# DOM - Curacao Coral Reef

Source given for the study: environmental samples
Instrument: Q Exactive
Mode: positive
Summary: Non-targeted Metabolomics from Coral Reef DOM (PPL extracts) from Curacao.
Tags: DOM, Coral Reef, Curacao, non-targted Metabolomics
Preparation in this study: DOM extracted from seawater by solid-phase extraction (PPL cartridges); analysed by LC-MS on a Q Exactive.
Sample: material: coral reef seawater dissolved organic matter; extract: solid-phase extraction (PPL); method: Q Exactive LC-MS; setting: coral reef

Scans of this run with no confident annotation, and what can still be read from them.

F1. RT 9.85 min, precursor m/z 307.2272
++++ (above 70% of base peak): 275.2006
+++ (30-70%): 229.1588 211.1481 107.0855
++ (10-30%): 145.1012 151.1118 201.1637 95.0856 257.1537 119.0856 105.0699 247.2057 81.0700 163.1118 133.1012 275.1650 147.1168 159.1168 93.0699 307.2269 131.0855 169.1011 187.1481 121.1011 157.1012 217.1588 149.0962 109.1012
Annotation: The ion is C19H31O3+. This scan alone may not settle the call.
Peak assignments: 307.2269: C19H31O3+ precursor | 275.2006: C18H27O2+ (CH4O lost) | 247.2057: C17H27O+ (C2H4O2 lost) | 229.1588: C16H21O+ (C3H10O2 lost) | 217.1588: C15H21O+ (C4H10O2 lost) | 211.1481: C16H19+ (C3H12O3 lost) | 201.1637: C15H21+ | 187.1481: C14H19+ | 163.1118: C11H15O+ | 159.1168: C12H15+ | 157.1012: C12H13+ | 151.1118: C10H15O+ | 149.0962: C10H13O+ | 147.1168: C11H15+ | 145.1012: C11H13+ | 133.1012: C10H13+ | 131.0855: C10H11+ | 121.1011: C9H13+ | 119.0856: C9H11+ | 109.1012: C8H13+ | 107.0855: C8H11+ | 105.0699: C8H9+ | 95.0856: C7H11+ | 93.0699: C7H9+ | 81.0700: C6H9+
Ranked candidates for C19H30O3 [M+H]+: Oxandrolone, CC12COC(=O)CC1CCC1C2CCC2(C)C1CCC2(C)O, p=0.40 | CC12CCC(=O)OC1CCC1C2CCC2(C)C1CCC2(C)O, p=0.16 | 16-alpha-hydroxyandrosterone, CC12CCC3C(CCC4CC(O)CCC43C)C1CC(O)C2=O, p=0.03 | CC1(O)CCC2C3CCC4OC(=O)CCCC4C3CCC21C, p=0.03 | other, p=0.38

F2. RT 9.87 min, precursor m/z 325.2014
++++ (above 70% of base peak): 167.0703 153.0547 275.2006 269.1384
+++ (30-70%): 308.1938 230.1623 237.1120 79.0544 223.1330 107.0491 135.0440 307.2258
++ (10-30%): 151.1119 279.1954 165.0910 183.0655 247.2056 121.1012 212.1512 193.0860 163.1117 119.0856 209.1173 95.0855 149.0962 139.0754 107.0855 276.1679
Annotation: C18H29O5+; most likely C18H28O5 as [M+H]+. No structure assigned.
Peak assignments: 279.1954: C17H27O3+ (CH2O2 lost) | 269.1384: C14H21O5+ (C4H8 lost) | 247.2056: C17H27O+ (CH2O4 lost) | 237.1120: C13H17O4+ (C5H12O lost) | 223.1330: C13H19O3+ | 209.1173: C12H17O3+ | 193.0860: C11H13O3+ | 183.0655: C9H11O4+ | 167.0703: C9H11O3+ | 165.0910: C10H13O2+ | 163.1117: C11H15O+ | 153.0547: C8H9O3+ | 151.1119: C10H15O+ | 149.0962: C10H13O+ | 139.0754: C8H11O2+ | 135.0440: C8H7O2+ | 121.1012: C9H13+ | 119.0856: C9H11+ | 107.0855: C8H11+ | 107.0491: C7H7O+ | 95.0855: C7H11+ | 79.0544: C6H7+

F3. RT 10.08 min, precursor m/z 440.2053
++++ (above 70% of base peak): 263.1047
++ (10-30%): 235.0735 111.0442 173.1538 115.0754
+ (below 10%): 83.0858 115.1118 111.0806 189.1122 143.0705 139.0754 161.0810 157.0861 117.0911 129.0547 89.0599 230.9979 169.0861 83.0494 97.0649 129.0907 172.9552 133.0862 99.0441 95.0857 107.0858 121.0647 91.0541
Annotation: By mass alone: 173.1538 C10H21O2+, 161.0810 C7H13O4+, 157.0861 C8H13O3+, 143.0705 C7H11O3+, 129.0547 C6H9O3+, 117.0911 C6H13O2+, 115.1118 C7H15O+, 115.0754 C6H11O2+, 111.0806 C7H11O+, 111.0442 C6H7O2+, 83.0858 C6H11+. Candidate ion formulas, none certain: C23H31NNaO6+ 0.13.
